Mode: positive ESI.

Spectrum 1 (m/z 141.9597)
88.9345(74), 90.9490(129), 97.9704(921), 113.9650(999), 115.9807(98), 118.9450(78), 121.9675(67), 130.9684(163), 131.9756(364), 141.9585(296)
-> Likely inorganic or metal-containing ion. Confidence 0.80. Eluted at 8.3 min.

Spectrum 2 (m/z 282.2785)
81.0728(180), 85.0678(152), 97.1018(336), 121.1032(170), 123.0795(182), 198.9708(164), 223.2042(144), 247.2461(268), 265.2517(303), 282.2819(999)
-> Assigned ions: 121.1032 C9H13+, 97.1018 C7H13+. Ion formula probably C18H36NO+. Eluted at 8.4 min.

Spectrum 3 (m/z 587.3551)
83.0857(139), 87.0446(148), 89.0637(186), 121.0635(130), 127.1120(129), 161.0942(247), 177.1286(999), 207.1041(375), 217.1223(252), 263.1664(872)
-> Tentatively Cc1cc(CCC(=O)OCCOCCOCCOC(=O)CCc2cc(C)c(O)c(C(C)(C)C)c2)cc(C(C)(C)C)c1O or a related isomer (C34H50O8, [M+H]+). This scan alone may not settle the call. Confidence 0.54. Eluted at 8.2 min.
Candidates for C34H50O8 [M+H]+, with the chance of each: Cc1cc(CCC(=O)OCCOCCOCCOC(=O)CCc2cc(C)c(O)c(C(C)(C)C)c2)cc(C(C)(C)C)c1O 0.33; other 0.67

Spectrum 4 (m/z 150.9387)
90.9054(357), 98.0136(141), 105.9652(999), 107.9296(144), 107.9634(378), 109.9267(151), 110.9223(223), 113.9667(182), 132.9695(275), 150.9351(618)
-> Likely inorganic or metal-containing ion. Confidence 0.65. Eluted at 8.2 min.

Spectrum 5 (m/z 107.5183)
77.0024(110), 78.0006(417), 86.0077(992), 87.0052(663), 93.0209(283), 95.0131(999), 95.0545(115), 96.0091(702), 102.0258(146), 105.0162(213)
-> No formula scored well. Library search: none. Eluted at 8.4 min.

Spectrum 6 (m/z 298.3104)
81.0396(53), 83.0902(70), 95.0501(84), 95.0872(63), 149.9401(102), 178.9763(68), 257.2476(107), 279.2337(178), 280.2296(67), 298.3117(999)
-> Ion formula probably C19H40NO+. Eluted at 8.3 min.

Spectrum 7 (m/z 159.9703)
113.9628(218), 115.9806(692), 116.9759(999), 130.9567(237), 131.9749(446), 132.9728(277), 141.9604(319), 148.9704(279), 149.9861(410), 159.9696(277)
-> Likely inorganic or metal-containing ion. Confidence 0.65. Eluted at 8.3 min.

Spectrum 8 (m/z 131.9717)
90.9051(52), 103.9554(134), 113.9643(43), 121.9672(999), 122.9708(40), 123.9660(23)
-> Likely inorganic or metal-containing ion. Confidence 0.80. Eluted at 8.4 min.

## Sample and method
Mass spectrometer: maXis 4G
Sample metadata: run type: blank
Data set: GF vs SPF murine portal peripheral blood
